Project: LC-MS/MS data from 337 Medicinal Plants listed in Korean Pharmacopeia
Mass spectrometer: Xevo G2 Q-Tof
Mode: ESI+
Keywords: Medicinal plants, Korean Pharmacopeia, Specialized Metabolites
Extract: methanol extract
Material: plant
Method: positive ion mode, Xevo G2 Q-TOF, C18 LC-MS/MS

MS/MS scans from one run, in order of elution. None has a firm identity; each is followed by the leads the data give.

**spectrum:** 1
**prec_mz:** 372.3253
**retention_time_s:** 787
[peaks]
(107.053 6), (107.081 15), (107.090 7),
(109.098 15), (109.104 8), (112.075 100) [C6H10NO+],
(113.077 8), (119.087 7), (121.097 12),
(121.104 6), (122.097 16), (123.116 7) [C9H15+],
(124.112 15) [C8H14N+], (133.102 8), (135.116 14) [C10H15+],
(138.092 28) [C8H12NO+], (150.128 8) [C10H16N+], (152.106 10) [C9H14NO+],
(164.102 9), (164.113 7), (179.128 5),
(372.330 50)
//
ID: Best ion formula, uncertain: C25H42NO+.

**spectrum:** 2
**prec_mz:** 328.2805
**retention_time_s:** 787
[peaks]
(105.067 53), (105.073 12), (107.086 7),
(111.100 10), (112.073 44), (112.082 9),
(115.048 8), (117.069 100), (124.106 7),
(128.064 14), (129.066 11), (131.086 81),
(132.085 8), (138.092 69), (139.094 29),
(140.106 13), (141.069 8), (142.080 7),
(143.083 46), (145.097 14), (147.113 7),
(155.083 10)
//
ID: Fragments with one fitting formula: 107.086 C8H11+.

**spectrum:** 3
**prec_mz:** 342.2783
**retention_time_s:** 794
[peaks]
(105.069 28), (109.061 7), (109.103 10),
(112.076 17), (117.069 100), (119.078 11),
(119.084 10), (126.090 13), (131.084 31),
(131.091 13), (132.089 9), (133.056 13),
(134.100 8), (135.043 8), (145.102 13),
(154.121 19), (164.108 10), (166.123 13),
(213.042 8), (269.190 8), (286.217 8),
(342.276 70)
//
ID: Ranked ion formulas (unconfirmed): C23H36NO+, score 0.75. If right, neutral C23H35NO, [M+H]+. Under C23H36NO+: main product ions: 286.217 C19H28NO+, 269.190 C19H25O+, 154.121 C9H16NO+, 131.084 C10H11+, 126.090 C7H12NO+, 119.084 C9H11+, 117.069 C9H9+, 112.076 C6H10NO+, 105.069 C8H9+.

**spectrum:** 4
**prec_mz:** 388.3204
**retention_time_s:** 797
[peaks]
(105.066 19), (105.070 17) [C8H9+], (107.045 34),
(107.051 29), (107.085 48) [C8H11+], (109.100 30) [C8H13+],
(112.074 100) [C6H10NO+], (113.094 14) [C7H13O+], (117.069 18) [C9H9+],
(119.086 24) [C9H11+], (121.099 49) [C9H13+], (131.089 18),
(133.100 43) [C10H13+], (135.117 11) [C10H15+], (138.087 14),
(138.093 11), (145.097 25), (152.103 11),
(161.132 21) [C12H17+], (175.147 34) [C13H19+], (175.155 11),
(187.144 13)
//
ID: Best ion formula, uncertain: C25H42NO2+.

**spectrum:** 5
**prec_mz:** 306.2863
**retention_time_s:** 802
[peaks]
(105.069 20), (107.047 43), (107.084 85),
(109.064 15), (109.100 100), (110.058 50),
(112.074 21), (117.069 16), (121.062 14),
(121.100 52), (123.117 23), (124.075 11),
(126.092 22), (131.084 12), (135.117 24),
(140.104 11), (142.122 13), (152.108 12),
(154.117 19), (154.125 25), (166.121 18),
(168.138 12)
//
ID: Fragments with one fitting formula: 105.069 C8H9+.

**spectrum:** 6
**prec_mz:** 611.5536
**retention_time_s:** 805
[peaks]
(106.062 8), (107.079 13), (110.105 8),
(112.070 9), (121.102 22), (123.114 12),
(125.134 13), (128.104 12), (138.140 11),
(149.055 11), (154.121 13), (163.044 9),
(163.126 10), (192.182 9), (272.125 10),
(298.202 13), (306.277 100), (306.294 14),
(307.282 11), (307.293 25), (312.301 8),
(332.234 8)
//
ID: Fragments with one fitting formula: 121.102 C9H13+.

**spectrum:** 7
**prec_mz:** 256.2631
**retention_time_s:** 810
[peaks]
(100.078 6), (100.955 2), (102.090 93) [C5H12NO+],
(107.084 8) [C8H11+], (109.097 6), (111.110 4),
(115.057 4), (116.105 18) [C6H14NO+], (117.072 4),
(126.100 3), (130.124 7), (131.082 3),
(131.133 4), (135.050 3), (144.134 7),
(144.141 5), (160.020 4), (197.124 5),
(200.200 4) [C12H26NO+ loss of C4H8], (214.229 5), (228.233 5) [C14H30NO+ loss of C2H4],
(256.263 100) [precursor]
//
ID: Likely formula C16H33NO ([M+H]+, ion C16H34NO+). A better scan would help confirm this.
Possible structures for C16H33NO [M+H]+ (probability): N,N-dimethyltetradecanamide, CCCCCCCCCCCCCC(=O)N(C)C: 0.25; not listed: 0.75

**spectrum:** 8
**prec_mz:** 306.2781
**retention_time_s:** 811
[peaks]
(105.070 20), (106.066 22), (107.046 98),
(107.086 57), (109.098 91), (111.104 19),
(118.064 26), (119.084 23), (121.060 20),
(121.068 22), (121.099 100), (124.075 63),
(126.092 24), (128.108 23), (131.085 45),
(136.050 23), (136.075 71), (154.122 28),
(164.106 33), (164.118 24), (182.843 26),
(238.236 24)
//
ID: Fragments with one fitting formula: 107.086 C8H11+, 105.070 C8H9+.

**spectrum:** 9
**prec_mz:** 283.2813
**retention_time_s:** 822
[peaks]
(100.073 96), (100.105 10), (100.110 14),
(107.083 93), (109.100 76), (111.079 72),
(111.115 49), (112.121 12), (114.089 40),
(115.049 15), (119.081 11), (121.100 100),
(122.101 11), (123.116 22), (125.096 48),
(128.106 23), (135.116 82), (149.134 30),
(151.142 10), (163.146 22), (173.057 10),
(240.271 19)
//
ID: Unknown.

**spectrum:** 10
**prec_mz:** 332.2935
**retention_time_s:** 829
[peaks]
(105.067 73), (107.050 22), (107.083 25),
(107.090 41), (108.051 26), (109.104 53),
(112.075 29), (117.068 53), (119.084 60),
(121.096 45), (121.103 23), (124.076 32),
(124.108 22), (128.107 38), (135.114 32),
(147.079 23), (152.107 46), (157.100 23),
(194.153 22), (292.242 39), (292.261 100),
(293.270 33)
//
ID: Best ion formula, uncertain: C22H38NO+. Much of the strong signal is not assigned to this ion.

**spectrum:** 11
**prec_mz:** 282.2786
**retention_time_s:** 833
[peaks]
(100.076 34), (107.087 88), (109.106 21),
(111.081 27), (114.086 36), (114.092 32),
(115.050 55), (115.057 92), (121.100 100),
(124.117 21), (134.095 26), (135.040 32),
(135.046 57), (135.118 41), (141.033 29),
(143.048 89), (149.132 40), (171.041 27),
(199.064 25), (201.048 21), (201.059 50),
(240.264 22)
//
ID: Best ion formula, uncertain: C18H36NO+. Much of the strong signal is not assigned to this ion.

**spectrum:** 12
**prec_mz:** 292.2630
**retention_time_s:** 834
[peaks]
(101.098 6), (105.068 19), (107.085 8) [C8H11+],
(109.061 6), (109.100 13) [C8H13+], (112.075 95) [C6H10NO+],
(113.073 8), (119.087 13), (121.101 5) [C9H13+],
(122.096 17) [C8H12N+], (124.111 27) [C8H14N+], (138.091 38) [C8H12NO+],
(138.124 5), (150.090 7) [C9H12NO+], (151.095 8),
(152.103 9), (164.104 8), (166.123 10) [C10H16NO+],
(207.168 9), (264.262 12), (264.278 10),
(292.262 100) [precursor]
//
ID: Likely formula C19H33NO ([M+H]+, ion C19H34NO+).

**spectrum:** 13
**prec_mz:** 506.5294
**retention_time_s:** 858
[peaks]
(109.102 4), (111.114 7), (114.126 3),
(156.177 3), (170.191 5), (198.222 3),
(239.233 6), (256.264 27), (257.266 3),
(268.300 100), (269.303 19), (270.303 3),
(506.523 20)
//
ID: Ranked ion formulas (unconfirmed): C34H68NO+, score 0.71. Under C34H68NO+: peaks explained: 268.300 C18H38N+, 256.264 C16H34NO+.

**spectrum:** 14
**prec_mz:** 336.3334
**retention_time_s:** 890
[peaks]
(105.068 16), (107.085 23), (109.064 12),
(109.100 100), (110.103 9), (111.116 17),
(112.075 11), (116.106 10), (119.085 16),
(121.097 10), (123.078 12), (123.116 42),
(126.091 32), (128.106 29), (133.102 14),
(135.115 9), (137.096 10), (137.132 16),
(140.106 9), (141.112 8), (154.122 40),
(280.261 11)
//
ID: Fragments with one fitting formula: 111.116 C8H15+, 107.085 C8H11+.

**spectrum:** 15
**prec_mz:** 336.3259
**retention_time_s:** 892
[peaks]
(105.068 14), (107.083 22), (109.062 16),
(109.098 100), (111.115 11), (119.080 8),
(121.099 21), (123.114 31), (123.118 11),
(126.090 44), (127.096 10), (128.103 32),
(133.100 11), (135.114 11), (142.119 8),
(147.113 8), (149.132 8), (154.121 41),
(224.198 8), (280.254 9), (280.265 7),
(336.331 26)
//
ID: Fragments with one fitting formula: 149.132 C11H17+, 111.115 C8H15+.

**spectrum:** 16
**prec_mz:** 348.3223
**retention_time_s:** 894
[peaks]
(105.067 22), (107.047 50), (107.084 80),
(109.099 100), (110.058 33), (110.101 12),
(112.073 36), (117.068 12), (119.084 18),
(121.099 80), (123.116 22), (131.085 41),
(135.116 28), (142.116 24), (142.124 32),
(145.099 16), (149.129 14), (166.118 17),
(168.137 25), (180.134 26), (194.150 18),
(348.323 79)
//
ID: Ranked ion formulas (unconfirmed): C23H42NO+, score 0.29. Fragments with one fitting formula: 131.085 C10H11+.

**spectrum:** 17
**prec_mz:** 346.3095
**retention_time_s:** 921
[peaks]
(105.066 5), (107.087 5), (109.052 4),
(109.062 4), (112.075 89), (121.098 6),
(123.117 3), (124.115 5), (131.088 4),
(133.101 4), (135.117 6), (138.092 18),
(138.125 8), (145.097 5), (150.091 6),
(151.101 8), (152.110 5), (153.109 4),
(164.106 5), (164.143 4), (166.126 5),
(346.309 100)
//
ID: Ranked ion formulas (unconfirmed): C23H40NO+, score 0.56. If right, neutral C23H39NO, [M+H]+. Under C23H40NO+: fragment formulas: 164.143 C11H18N+, 164.106 C10H14NO+, 150.091 C9H12NO+, 135.117 C10H15+, 112.075 C6H10NO+.

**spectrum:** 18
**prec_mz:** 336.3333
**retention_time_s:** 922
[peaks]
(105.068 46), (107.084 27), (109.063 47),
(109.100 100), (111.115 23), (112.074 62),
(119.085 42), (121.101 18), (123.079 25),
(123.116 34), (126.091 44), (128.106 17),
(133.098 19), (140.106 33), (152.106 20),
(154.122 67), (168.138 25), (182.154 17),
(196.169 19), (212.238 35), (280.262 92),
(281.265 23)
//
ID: Fragments with one fitting formula: 123.116 C9H15+, 121.101 C9H13+, 119.085 C9H11+, 111.115 C8H15+, 109.100 C8H13+.

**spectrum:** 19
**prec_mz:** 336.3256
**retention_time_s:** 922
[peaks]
(105.068 8) [C8H9+], (107.085 6) [C8H11+], (109.059 3),
(109.064 11) [C7H9O+], (109.100 26) [C8H13+], (111.116 4) [C8H15+],
(112.075 15) [C6H10NO+], (119.085 7) [C9H11+], (121.101 4) [C9H13+],
(123.080 7) [C8H11O+], (123.117 7) [C9H15+], (126.090 12) [C7H12NO+],
(128.106 6) [C7H14NO+], (133.100 5) [C10H13+], (140.107 8) [C8H14NO+],
(154.122 17) [C9H16NO+], (168.137 7) [C10H18NO+], (182.155 5),
(212.237 9) [C14H30N+], (280.261 25) [C18H34NO+ loss of C4H8], (281.266 6),
(336.325 100) [precursor]
//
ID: Probably FA 18:2 amide of isobutylamine, C22H41NO, as [M+H]+.

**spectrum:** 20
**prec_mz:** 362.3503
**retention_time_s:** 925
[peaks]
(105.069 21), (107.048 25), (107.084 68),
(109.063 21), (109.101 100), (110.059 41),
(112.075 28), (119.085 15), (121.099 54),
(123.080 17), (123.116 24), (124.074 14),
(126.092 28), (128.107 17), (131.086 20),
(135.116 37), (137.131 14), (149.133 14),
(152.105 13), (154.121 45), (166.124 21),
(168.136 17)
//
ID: Fragments with one fitting formula: 135.116 C10H15+, 131.086 C10H11+, 126.092 C7H12NO+, 119.085 C9H11+, 109.101 C8H13+.

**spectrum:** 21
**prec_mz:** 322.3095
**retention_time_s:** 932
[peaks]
(107.083 2), (109.101 1) [C8H13+], (110.095 1) [C7H12N+],
(111.079 1) [C7H11O+], (111.115 1) [C8H15+], (112.075 12) [C6H10NO+],
(113.079 1), (121.101 2) [C9H13+], (135.117 1) [C10H15+],
(137.130 1), (138.090 14) [C8H12NO+], (139.094 1),
(139.102 1), (140.106 6) [C8H14NO+], (152.106 1) [C9H14NO+],
(154.125 1), (322.310 100) [precursor]
//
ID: Probably FA 16:1 amide of piperidine, C21H39NO, as [M+H]+.

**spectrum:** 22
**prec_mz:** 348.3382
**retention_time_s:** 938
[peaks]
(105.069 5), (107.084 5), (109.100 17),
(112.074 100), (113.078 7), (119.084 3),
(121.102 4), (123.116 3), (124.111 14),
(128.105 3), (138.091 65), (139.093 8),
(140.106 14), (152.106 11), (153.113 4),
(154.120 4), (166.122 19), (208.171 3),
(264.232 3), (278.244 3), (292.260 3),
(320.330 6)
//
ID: Fragments with one fitting formula: 124.111 C8H14N+, 109.100 C8H13+.
